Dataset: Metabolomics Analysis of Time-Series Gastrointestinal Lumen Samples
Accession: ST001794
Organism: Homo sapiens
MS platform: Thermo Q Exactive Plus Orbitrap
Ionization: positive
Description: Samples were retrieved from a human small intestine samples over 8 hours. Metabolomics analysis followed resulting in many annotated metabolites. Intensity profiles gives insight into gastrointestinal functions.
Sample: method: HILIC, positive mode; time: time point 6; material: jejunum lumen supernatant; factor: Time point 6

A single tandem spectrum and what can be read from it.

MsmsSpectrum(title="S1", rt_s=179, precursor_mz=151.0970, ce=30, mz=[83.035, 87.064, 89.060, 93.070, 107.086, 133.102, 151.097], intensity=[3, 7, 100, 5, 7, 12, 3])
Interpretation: Likely Triethylene glycol, OCCOCCOCCO (C6H14O4, [M+H]+). Confidence 0.72.
Peak assignments: 89.060 C4H9O2+ from *CCOCCO; 151.097 precursor
Possible structures for C6H14O4 [M+H]+ (probability): 72% Triethylene glycol, OCCOCCOCCO; 4% 1-[1-(1-hydroxyethoxy)ethoxy]ethanol, CC(O)OC(C)OC(C)O; 24% none of these
